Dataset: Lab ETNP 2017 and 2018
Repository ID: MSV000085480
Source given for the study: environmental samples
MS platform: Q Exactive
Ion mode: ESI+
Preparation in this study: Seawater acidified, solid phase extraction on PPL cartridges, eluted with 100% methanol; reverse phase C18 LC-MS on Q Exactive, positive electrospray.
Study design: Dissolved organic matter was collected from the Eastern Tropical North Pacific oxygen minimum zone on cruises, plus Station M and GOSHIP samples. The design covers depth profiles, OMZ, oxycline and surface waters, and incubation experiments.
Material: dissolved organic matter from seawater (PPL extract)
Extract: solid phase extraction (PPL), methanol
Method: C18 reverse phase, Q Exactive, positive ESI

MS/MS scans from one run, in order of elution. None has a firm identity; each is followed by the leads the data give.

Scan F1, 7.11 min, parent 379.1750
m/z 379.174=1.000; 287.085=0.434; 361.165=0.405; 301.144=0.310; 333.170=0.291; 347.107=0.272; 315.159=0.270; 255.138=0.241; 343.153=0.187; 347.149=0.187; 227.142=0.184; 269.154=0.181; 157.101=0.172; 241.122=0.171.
C20H27O7+; most likely C20H26O7 as [M+H]+. No structure assigned. Confidence 0.87.
Peak assignments: 379.174 C20H27O7+ precursor; 361.165 C20H25O6+ (H2O lost); 347.149 C19H23O6+ (CH4O lost); 343.153 C20H23O5+ (2 H2O lost); 333.170 C19H25O5+ (CH2O2 lost); 315.159 C19H23O4+ (CH2O2 + H2O lost); 301.144 C18H21O4+ (C2H6O3 lost); 269.154 C18H21O2+ (C2H6O5 lost); 255.138 C17H19O2+ (C3H8O5 lost); 241.122 C16H17O2+ (C4H10O5 lost); 227.142 C16H19O+ (C4H8O6 lost); 157.101 C12H13+

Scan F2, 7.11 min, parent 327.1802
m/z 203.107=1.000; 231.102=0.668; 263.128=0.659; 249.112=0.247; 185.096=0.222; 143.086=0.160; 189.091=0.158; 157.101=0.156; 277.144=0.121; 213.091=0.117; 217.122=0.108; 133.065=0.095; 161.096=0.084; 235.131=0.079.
C17H27O6+; most likely C17H26O6 as [M+H]+. No structure assigned. Confidence 0.97.
Peak assignments: 277.144 C16H21O4+ (CH6O2 lost); 263.128 C15H19O4+ (C2H8O2 lost); 249.112 C14H17O4+ (C3H10O2 lost); 231.102 C14H15O3+ (C3H12O3 lost); 217.122 C14H17O2+ (C3H10O4 lost); 213.091 C14H13O2+ (C3H14O4 lost); 161.096 C11H13O+ (C6H14O5 lost); 157.101 C12H13+ (C5H14O6 lost); 143.086 C11H11+ (C6H16O6 lost); 133.065 C9H9O+ (C8H18O5 lost)

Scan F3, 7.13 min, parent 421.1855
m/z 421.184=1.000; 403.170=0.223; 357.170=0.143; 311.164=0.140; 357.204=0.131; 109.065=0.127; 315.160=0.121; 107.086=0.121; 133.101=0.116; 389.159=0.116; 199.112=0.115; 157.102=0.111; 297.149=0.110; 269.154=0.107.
C22H29O8+; most likely C22H28O8 as [M+H]+. No structure assigned. Confidence 0.83.
Peak assignments: 421.184 C22H29O8+ precursor; 389.159 C21H25O7+ (CH4O lost); 357.170 C21H25O5+ (CH2O2 + H2O lost); 315.160 C19H23O4+ (C3H6O4 lost); 311.164 C20H23O3+ (C2H6O5 lost); 297.149 C19H21O3+ (C3H8O5 lost); 269.154 C18H21O2+ (C4H8O6 lost); 199.112 C14H15O+; 157.102 C12H13+; 133.101 C10H13+; 109.065 C7H9O+; 107.086 C8H11+

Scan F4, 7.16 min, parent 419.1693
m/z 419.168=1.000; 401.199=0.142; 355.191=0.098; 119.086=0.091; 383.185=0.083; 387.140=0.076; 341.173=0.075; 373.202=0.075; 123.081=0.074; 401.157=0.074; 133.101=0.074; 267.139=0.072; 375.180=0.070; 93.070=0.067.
Best ion formula, uncertain: C22H27O8+. This scan alone may not settle the call. Confidence 0.88.
Peak assignments: 419.168 C22H27O8+ precursor; 375.180 C21H27O6+ (CO2 lost); 267.139 C18H19O2+ (C4H8O6 lost); 133.101 C10H13+; 123.081 C8H11O+; 119.086 C9H11+; 93.070 C7H9+

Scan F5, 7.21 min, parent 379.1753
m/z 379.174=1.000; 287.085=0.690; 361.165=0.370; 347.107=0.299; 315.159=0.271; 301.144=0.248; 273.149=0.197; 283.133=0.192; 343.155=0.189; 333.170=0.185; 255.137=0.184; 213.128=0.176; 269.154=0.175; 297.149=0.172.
C20H27O7+; most likely C20H26O7 as [M+H]+. No structure assigned. Confidence 0.87.
Peak assignments: 379.174 C20H27O7+ precursor; 361.165 C20H25O6+ (H2O lost); 343.155 C20H23O5+ (2 H2O lost); 333.170 C19H25O5+ (CH2O2 lost); 315.159 C19H23O4+ (CH2O2 + H2O lost); 301.144 C18H21O4+ (C2H6O3 lost); 297.149 C19H21O3+ (CH6O4 lost); 283.133 C18H19O3+ (C2H8O4 lost); 273.149 C17H21O3+ (C3H6O4 lost); 269.154 C18H21O2+ (C2H6O5 lost); 255.137 C17H19O2+ (C3H8O5 lost); 213.128 C15H17O+ (C5H10O6 lost)

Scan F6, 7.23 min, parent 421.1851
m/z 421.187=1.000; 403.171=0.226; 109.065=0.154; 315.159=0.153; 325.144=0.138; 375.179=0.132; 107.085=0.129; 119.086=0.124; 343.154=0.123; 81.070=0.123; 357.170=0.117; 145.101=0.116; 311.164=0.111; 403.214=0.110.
Best ion formula, uncertain: C22H29O8+. Confidence 0.79.
Peak assignments: 421.187 C22H29O8+ precursor; 375.179 C21H27O6+ (CH2O2 lost); 357.170 C21H25O5+ (CH2O2 + H2O lost); 343.154 C20H23O5+ (C2H6O3 lost); 325.144 C20H21O4+ (C2H8O4 lost); 315.159 C19H23O4+ (C3H6O4 lost); 311.164 C20H23O3+ (C2H6O5 lost); 145.101 C11H13+; 119.086 C9H11+; 109.065 C7H9O+; 107.085 C8H11+; 81.070 C6H9+

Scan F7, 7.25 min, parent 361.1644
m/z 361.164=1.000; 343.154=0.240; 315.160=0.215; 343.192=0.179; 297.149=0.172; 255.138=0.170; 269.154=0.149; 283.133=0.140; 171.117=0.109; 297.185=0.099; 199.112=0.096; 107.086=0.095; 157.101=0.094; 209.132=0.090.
C20H25O6+; most likely C20H24O6 as [M+H]+. No structure assigned. Confidence 0.87.
Peak assignments: 361.164 C20H25O6+ precursor; 343.154 C20H23O5+ (H2O lost); 315.160 C19H23O4+ (CH2O2 lost); 297.149 C19H21O3+ (CH2O2 + H2O lost); 283.133 C18H19O3+ (C2H6O3 lost); 269.154 C18H21O2+ (C2H4O4 lost); 255.138 C17H19O2+ (C3H6O4 lost); 209.132 C16H17+ (C4H8O6 lost); 199.112 C14H15O+ (C6H10O5 lost); 171.117 C13H15+ (C7H10O6 lost); 157.101 C12H13+; 107.086 C8H11+

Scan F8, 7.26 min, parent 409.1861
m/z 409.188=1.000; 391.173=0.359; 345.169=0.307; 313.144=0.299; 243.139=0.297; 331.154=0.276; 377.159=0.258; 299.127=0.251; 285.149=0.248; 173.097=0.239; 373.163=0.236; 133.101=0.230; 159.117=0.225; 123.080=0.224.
C21H29O8+; most likely C21H28O8 as [M+H]+. No structure assigned. Confidence 0.93.
Peak assignments: 409.188 C21H29O8+ precursor; 377.159 C20H25O7+ (CH4O lost); 345.169 C20H25O5+ (CH2O2 + H2O lost); 331.154 C19H23O5+ (C2H6O3 lost); 313.144 C19H21O4+ (C2H8O4 lost); 299.127 C18H19O4+ (C3H10O4 lost); 285.149 C18H21O3+ (C3H8O5 lost); 243.139 C16H19O2+ (C5H10O6 lost); 173.097 C12H13O+; 159.117 C12H15+; 133.101 C10H13+; 123.080 C8H11O+

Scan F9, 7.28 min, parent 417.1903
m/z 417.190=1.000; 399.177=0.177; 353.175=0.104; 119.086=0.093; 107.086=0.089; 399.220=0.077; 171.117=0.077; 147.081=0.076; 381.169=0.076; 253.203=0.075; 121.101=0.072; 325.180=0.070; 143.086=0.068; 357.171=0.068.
Best ion formula, uncertain: C23H29O7+. Confidence 0.81.
Peak assignments: 417.190 C23H29O7+ precursor; 381.169 C23H25O5+ (2 H2O lost); 353.175 C22H25O4+ (CH2O2 + H2O lost); 325.180 C21H25O3+ (C2H4O4 lost); 171.117 C13H15+; 147.081 C10H11O+; 143.086 C11H11+; 121.101 C9H13+; 119.086 C9H11+; 107.086 C8H11+
Candidates for C23H28O7 [M+H]+, with the chance of each: CC(=O)OCC12C(=O)CC(C)C3(CC(c4ccoc4)OC3=O)C1(C)CCCC21CO1, p=10%; something else, p=90%

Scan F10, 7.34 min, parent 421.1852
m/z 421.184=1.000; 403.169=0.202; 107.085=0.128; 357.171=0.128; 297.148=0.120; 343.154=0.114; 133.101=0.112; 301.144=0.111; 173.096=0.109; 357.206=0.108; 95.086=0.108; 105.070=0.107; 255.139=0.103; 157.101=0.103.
Best ion formula, uncertain: C22H29O8+. Confidence 0.85.
Peak assignments: 421.184 C22H29O8+ precursor; 357.171 C21H25O5+ (CH2O2 + H2O lost); 343.154 C20H23O5+ (C2H6O3 lost); 301.144 C18H21O4+ (C4H8O4 lost); 297.148 C19H21O3+ (C3H8O5 lost); 255.139 C17H19O2+ (C5H10O6 lost); 173.096 C12H13O+; 157.101 C12H13+; 133.101 C10H13+; 107.085 C8H11+; 105.070 C8H9+; 95.086 C7H11+

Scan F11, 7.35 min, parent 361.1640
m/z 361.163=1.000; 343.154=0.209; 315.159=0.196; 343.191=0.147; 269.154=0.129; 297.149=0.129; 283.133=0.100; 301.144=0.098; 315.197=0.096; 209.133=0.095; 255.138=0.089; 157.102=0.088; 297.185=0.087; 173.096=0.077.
C20H25O6+; most likely C20H24O6 as [M+H]+. No structure assigned. Confidence 0.86.
Peak assignments: 361.163 C20H25O6+ precursor; 343.154 C20H23O5+ (H2O lost); 315.159 C19H23O4+ (CH2O2 lost); 301.144 C18H21O4+ (C2H4O2 lost); 297.149 C19H21O3+ (CH2O2 + H2O lost); 283.133 C18H19O3+ (C2H6O3 lost); 269.154 C18H21O2+ (C2H4O4 lost); 255.138 C17H19O2+ (C3H6O4 lost); 209.133 C16H17+ (C4H8O6 lost); 173.096 C12H13O+ (C8H12O5 lost); 157.102 C12H13+

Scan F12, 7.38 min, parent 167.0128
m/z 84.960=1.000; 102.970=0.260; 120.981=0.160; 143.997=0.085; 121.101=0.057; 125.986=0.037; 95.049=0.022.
Reads as inorganic or metal-containing ion. Confidence 0.80.

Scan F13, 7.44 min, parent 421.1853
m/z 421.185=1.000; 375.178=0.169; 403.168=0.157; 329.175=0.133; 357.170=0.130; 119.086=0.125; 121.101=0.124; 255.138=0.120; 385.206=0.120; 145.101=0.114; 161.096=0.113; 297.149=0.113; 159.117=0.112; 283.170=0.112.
C22H29O8+; most likely C22H28O8 as [M+H]+. No structure assigned. Confidence 0.80.
Peak assignments: 421.185 C22H29O8+ precursor; 357.170 C21H25O5+ (CH2O2 + H2O lost); 329.175 C20H25O4+ (C2H4O4 lost); 297.149 C19H21O3+ (C3H8O5 lost); 283.170 C19H23O2+ (C3H6O6 lost); 255.138 C17H19O2+ (C5H10O6 lost); 161.096 C11H13O+; 159.117 C12H15+; 145.101 C11H13+; 121.101 C9H13+; 119.086 C9H11+

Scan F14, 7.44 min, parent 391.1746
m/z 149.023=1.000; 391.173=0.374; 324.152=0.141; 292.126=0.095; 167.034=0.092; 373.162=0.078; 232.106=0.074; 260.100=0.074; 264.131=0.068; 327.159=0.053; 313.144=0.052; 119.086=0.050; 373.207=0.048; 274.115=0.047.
C21H27O7+; most likely C21H26O7 as [M+H]+. No structure assigned. Confidence 0.78.
Peak assignments: 391.173 C21H27O7+ precursor; 327.159 C20H23O4+ (CH2O2 + H2O lost); 313.144 C19H21O4+ (C2H6O3 lost); 167.034 C8H7O4+; 149.023 C8H5O3+; 119.086 C9H11+

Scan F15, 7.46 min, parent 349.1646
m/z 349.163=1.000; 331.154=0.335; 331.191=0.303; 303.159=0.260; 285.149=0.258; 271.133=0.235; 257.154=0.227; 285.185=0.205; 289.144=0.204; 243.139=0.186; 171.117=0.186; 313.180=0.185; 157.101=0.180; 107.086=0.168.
C19H25O6+; most likely C19H24O6 as [M+H]+. No structure assigned. Confidence 0.85.
Peak assignments: 349.163 C19H25O6+ precursor; 331.154 C19H23O5+ (H2O lost); 303.159 C18H23O4+ (CH2O2 lost); 289.144 C17H21O4+ (C2H4O2 lost); 285.149 C18H21O3+ (CH2O2 + H2O lost); 271.133 C17H19O3+ (C2H6O3 lost); 257.154 C17H21O2+ (C2H4O4 lost); 243.139 C16H19O2+ (C3H6O4 lost); 171.117 C13H15+ (C6H10O6 lost); 157.101 C12H13+ (C7H12O6 lost); 107.086 C8H11+

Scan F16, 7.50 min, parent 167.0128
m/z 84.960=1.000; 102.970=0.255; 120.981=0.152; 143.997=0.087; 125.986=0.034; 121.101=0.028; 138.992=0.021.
Reads as inorganic or metal-containing ion. Confidence 0.80.

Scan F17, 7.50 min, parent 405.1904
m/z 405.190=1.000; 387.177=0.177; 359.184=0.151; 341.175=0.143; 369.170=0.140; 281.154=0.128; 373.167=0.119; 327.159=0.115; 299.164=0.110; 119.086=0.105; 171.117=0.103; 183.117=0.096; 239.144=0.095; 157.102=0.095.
C22H29O7+; most likely C22H28O7 as [M+H]+. No structure assigned. Confidence 0.84.
Peak assignments: 405.190 C22H29O7+ precursor; 369.170 C22H25O5+ (2 H2O lost); 341.175 C21H25O4+ (CH2O2 + H2O lost); 327.159 C20H23O4+ (C2H6O3 lost); 299.164 C19H23O3+ (C3H6O4 lost); 281.154 C19H21O2+ (C3H8O5 lost); 239.144 C17H19O+ (C5H10O6 lost); 183.117 C14H15+; 171.117 C13H15+; 157.102 C12H13+; 119.086 C9H11+

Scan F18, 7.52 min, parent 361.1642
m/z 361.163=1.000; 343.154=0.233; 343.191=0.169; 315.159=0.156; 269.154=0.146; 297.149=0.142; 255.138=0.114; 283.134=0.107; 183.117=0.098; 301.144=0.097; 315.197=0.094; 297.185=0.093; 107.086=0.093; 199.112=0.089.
C20H25O6+; most likely C20H24O6 as [M+H]+. No structure assigned. Confidence 0.85.
Peak assignments: 361.163 C20H25O6+ precursor; 343.154 C20H23O5+ (H2O lost); 315.159 C19H23O4+ (CH2O2 lost); 301.144 C18H21O4+ (C2H4O2 lost); 297.149 C19H21O3+ (CH2O2 + H2O lost); 283.134 C18H19O3+ (C2H6O3 lost); 269.154 C18H21O2+ (C2H4O4 lost); 255.138 C17H19O2+ (C3H6O4 lost); 199.112 C14H15O+ (C6H10O5 lost); 183.117 C14H15+ (C6H10O6 lost); 107.086 C8H11+

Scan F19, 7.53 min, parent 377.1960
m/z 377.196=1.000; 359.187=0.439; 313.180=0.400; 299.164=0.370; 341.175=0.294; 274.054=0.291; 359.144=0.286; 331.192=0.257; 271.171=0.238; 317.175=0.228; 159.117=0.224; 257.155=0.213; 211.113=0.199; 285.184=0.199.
C21H29O6+; most likely C21H28O6 as [M+H]+. No structure assigned. Confidence 0.94.
Peak assignments: 377.196 C21H29O6+ precursor; 341.175 C21H25O4+ (2 H2O lost); 331.192 C20H27O4+ (CH2O2 lost); 317.175 C19H25O4+ (C2H4O2 lost); 313.180 C20H25O3+ (CH2O2 + H2O lost); 299.164 C19H23O3+ (C2H6O3 lost); 285.184 C19H25O2+ (C2H4O4 lost); 257.155 C17H21O2+ (C4H8O4 lost); 211.113 C15H15O+ (C6H14O5 lost); 159.117 C12H15+

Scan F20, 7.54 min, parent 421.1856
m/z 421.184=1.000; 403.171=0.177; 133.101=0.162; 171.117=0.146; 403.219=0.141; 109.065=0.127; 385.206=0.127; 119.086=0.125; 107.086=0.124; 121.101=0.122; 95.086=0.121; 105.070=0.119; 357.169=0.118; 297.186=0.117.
Best ion formula, uncertain: C22H29O8+. Confidence 0.84.
Peak assignments: 421.184 C22H29O8+ precursor; 357.169 C21H25O5+ (CH2O2 + H2O lost); 297.186 C20H25O2+ (C2H4O6 lost); 171.117 C13H15+; 133.101 C10H13+; 121.101 C9H13+; 119.086 C9H11+; 109.065 C7H9O+; 107.086 C8H11+; 105.070 C8H9+; 95.086 C7H11+

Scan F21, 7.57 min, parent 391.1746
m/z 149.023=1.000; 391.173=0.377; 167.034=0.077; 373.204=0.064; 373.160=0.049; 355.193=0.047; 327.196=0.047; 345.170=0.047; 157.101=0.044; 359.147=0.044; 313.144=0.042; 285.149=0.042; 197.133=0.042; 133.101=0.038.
C21H27O7+; most likely C21H26O7 as [M+H]+. No structure assigned. Confidence 0.81.
Peak assignments: 391.173 C21H27O7+ precursor; 345.170 C20H25O5+ (CH2O2 lost); 313.144 C19H21O4+ (C2H6O3 lost); 285.149 C18H21O3+ (C3H6O4 lost); 197.133 C15H17+ (C6H10O7 lost); 167.034 C8H7O4+; 157.101 C12H13+; 149.023 C8H5O3+

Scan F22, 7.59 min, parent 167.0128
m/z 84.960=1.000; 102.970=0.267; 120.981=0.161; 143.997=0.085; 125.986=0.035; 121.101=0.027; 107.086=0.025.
Reads as inorganic or metal-containing ion. Confidence 0.80.

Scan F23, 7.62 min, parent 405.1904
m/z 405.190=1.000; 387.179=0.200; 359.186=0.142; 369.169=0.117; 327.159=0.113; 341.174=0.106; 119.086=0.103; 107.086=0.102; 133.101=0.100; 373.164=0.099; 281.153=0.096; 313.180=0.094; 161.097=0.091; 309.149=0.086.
C22H29O7+; most likely C22H28O7 as [M+H]+. No structure assigned. Confidence 0.85.
Peak assignments: 405.190 C22H29O7+ precursor; 373.164 C21H25O6+ (CH4O lost); 369.169 C22H25O5+ (2 H2O lost); 359.186 C21H27O5+ (CH2O2 lost); 341.174 C21H25O4+ (CH2O2 + H2O lost); 327.159 C20H23O4+ (C2H6O3 lost); 313.180 C20H25O3+ (C2H4O4 lost); 309.149 C20H21O3+ (C2H8O4 lost); 281.153 C19H21O2+ (C3H8O5 lost); 161.097 C11H13O+; 133.101 C10H13+; 119.086 C9H11+; 107.086 C8H11+

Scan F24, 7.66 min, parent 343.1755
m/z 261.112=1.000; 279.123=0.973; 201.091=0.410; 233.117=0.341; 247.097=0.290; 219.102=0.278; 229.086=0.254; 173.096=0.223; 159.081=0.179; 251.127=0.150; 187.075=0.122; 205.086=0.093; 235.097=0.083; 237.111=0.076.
C17H27O7+; most likely C17H26O7 as [M+H]+. No structure assigned. Confidence 0.87.
Peak assignments: 279.123 C15H19O5+ (C2H8O2 lost); 261.112 C15H17O4+ (C2H10O3 lost); 251.127 C14H19O4+ (C3H8O3 lost); 247.097 C14H15O4+ (C3H12O3 lost); 233.117 C14H17O3+ (C3H10O4 lost); 229.086 C14H13O3+ (C3H14O4 lost); 187.075 C12H11O2+ (C5H16O5 lost); 173.096 C12H13O+ (C5H14O6 lost); 159.081 C11H11O+ (C6H16O6 lost)

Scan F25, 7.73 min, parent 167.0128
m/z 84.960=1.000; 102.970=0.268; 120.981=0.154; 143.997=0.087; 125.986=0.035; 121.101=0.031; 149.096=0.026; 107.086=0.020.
Reads as inorganic or metal-containing ion. Confidence 0.80.

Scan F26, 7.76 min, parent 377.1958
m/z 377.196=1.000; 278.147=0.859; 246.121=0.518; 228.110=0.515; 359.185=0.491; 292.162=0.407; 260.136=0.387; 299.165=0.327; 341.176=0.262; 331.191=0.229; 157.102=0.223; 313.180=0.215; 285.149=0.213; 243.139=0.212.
C21H29O6+; most likely C21H28O6 as [M+H]+. No structure assigned. Confidence 0.83.
Peak assignments: 377.196 C21H29O6+ precursor; 359.185 C21H27O5+ (H2O lost); 341.176 C21H25O4+ (2 H2O lost); 331.191 C20H27O4+ (CH2O2 lost); 313.180 C20H25O3+ (CH2O2 + H2O lost); 299.165 C19H23O3+ (C2H6O3 lost); 285.149 C18H21O3+ (C3H8O3 lost); 243.139 C16H19O2+ (C5H10O4 lost); 157.102 C12H13+

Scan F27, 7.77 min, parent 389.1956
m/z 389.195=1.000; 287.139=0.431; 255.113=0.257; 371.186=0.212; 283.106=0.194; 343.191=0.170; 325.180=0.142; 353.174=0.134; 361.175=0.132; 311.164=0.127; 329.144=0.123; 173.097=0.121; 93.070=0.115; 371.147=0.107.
C22H29O6+; most likely C22H28O6 as [M+H]+. No structure assigned. Confidence 0.74.
Peak assignments: 389.195 C22H29O6+ precursor; 371.186 C22H27O5+ (H2O lost); 353.174 C22H25O4+ (2 H2O lost); 343.191 C21H27O4+ (CH2O2 lost); 325.180 C21H25O3+ (CH2O2 + H2O lost); 311.164 C20H23O3+ (C2H6O3 lost); 173.097 C12H13O+; 93.070 C7H9+

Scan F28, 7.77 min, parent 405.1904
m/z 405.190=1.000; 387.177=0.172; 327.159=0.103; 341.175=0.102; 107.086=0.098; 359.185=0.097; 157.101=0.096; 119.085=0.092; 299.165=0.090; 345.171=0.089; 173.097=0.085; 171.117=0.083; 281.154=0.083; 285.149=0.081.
C22H29O7+; most likely C22H28O7 as [M+H]+. No structure assigned. Confidence 0.86.
Peak assignments: 405.190 C22H29O7+ precursor; 359.185 C21H27O5+ (CH2O2 lost); 345.171 C20H25O5+ (C2H4O2 lost); 341.175 C21H25O4+ (CH2O2 + H2O lost); 327.159 C20H23O4+ (C2H6O3 lost); 299.165 C19H23O3+ (C3H6O4 lost); 285.149 C18H21O3+ (C4H8O4 lost); 281.154 C19H21O2+ (C3H8O5 lost); 173.097 C12H13O+; 171.117 C13H15+; 157.101 C12H13+; 119.085 C9H11+; 107.086 C8H11+

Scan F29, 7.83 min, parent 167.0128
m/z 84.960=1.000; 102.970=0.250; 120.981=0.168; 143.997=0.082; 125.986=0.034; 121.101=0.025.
Reads as inorganic or metal-containing ion. Confidence 0.80.
